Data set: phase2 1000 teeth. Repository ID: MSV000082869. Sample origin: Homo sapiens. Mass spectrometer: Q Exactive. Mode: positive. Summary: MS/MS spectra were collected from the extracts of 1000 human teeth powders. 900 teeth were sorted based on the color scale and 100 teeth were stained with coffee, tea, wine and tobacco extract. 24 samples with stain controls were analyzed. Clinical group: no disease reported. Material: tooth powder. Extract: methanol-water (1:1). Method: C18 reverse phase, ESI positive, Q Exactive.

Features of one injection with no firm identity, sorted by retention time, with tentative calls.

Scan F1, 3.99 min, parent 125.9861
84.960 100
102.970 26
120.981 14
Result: Reads as calcium adduct ion (CaC3H4NO2+).

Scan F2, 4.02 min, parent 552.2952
84.081 15 C5H10N+
86.096 6 C5H12N+
91.054 6 C7H7+
107.049 2 C7H7O+
119.049 55 C8H7O+
131.049 4 C9H7O+
135.080 6 C9H11O+
147.080 1
149.059 6 C9H9O2+
161.096 33 C11H13O+
173.096 5 C12H13O+
178.122 4 C11H16NO+
191.106 2 C12H15O2+
209.117 2
250.144 10 C14H20NO3+
338.232 6 C19H32NO4+
344.184 2
384.217 13 C23H30NO4+ loss of C9H12O3
386.232 3 C23H32NO4+ loss of C9H10O3
426.271 1
552.295 100 C32H42NO7+ precursor
Result: Ion formula probably C32H42NO7+.

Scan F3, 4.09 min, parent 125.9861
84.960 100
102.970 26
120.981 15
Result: Reads as calcium adduct ion (CaC3H4NO2+).

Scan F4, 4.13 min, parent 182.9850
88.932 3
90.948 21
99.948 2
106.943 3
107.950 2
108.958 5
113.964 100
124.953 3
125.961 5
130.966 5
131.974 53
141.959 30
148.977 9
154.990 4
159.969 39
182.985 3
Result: Reads as iron adduct ion (FeC5H7N2O2+).

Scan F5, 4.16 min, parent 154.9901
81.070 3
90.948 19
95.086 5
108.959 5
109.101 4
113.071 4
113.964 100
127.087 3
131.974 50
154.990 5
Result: Reads as inorganic or metal-containing ion.

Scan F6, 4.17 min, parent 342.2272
153.055 4 C8H9O3+ loss of C10H23NO2
181.050 4
191.107 2
209.117 82 C12H17O3+ loss of C6H15NO2
237.112 100
255.123 32 C13H19O5+ loss of C5H13N
293.174 22 C17H25O4+ loss of CH7NO
311.185 48 C17H27O5+ loss of CH5N
Result: Ion C18H32NO5+, likely [M+NH4]+ of C18H28O5; structure open.

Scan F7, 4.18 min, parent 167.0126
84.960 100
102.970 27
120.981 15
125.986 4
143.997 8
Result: Reads as inorganic or metal-containing ion.

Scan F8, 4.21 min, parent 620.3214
87.044 4 C4H7O2+
120.081 2
121.088 6
122.096 8 C8H12N+
135.080 9 C9H11O+
143.070 95 C7H11O3+
147.080 3
148.076 20 C9H10NO+
165.079 2
166.086 36 C9H12NO2+
173.096 5 C12H13O+
179.094 2
191.107 11 C12H15O2+
192.102 3
193.110 6
194.118 47 C11H16NO2+
620.322 100 C36H46NO8+ precursor
Result: Ion formula probably C36H46NO8+.

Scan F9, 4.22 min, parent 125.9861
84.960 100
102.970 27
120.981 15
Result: Reads as calcium adduct ion (CaC3H4NO2+).

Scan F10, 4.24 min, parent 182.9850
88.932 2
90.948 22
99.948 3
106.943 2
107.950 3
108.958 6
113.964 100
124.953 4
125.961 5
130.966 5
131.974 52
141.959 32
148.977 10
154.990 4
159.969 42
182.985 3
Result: Reads as inorganic or metal-containing ion.

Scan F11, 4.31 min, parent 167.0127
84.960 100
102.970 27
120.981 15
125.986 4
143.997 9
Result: Reads as inorganic or metal-containing ion.

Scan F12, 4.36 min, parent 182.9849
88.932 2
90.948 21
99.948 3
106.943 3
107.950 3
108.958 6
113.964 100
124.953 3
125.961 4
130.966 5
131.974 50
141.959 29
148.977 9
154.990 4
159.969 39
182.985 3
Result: Reads as iron adduct ion (FeC5H7N2O2+).

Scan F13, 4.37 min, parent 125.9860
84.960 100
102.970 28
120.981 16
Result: Reads as calcium adduct ion (CaC3H4NO2+).

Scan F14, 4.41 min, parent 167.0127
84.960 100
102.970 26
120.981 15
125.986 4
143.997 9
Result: Reads as inorganic or metal-containing ion.

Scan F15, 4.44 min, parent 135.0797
79.054 3
91.054 10 C7H7+ loss of C2H4O
105.070 11 C8H9+ loss of CH2O
107.085 100 C8H11+ loss of CO
109.065 4 C7H9O+ loss of C2H2
135.080 12 C9H11O+ precursor
Result: Ion C9H11O+, likely [M+H]+ of C9H10O; structure open.
Structure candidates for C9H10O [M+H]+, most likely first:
- 3,4-Dimethylbenzaldehyde, Cc1ccc(C=O)cc1C 15%
- 2,4-Dimethylbenzaldehyde, Cc1ccc(C=O)c(C)c1 7%
- 3,5-Dimethylbenzaldehyde, Cc1cc(C)cc(C=O)c1 4%
- not listed 74%

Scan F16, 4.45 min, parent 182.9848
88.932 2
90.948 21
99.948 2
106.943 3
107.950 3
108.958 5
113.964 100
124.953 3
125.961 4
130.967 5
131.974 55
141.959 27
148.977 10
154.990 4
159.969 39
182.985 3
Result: Reads as iron adduct ion (FeC5H7N2O2+).

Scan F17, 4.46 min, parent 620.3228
84.081 23 C5H10N+
86.097 8 C5H12N+
87.044 2 C4H7O2+
105.070 1
107.049 1
133.065 1
135.080 3 C9H11O+
143.070 38 C7H11O3+
145.065 1
151.039 1
161.096 1
173.096 18 C12H13O+
179.070 3 C10H11O3+
191.107 1
222.113 2 C12H16NO3+
250.144 9 C14H20NO3+
277.143 1
305.153 1
339.158 1
395.185 1
436.249 1
454.259 4 C27H36NO5+ loss of C9H10O3
488.243 2 C30H34NO5+ loss of C6H12O3
620.322 100 C36H46NO8+ precursor
Result: Ion formula probably C36H46NO8+.

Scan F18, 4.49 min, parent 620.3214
84.081 18 C5H10N+
86.096 6 C5H12N+
87.044 1 C4H7O2+
105.070 1
107.049 1
133.065 1
135.080 3 C9H11O+
143.070 30 C7H11O3+
173.096 14 C12H13O+
179.070 2 C10H11O3+
191.106 1
205.086 1
222.113 2 C12H16NO3+
250.144 7 C14H20NO3+
277.143 1
305.152 1
339.160 1
395.184 1
454.259 4 C27H36NO5+ loss of C9H10O3
488.244 2 C30H34NO5+ loss of C6H12O3
620.322 100 C36H46NO8+ precursor
Result: Ion formula probably C36H46NO8+.

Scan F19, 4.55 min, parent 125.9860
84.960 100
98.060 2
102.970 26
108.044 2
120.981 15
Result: Reads as calcium adduct ion (CaC3H4NO2+).
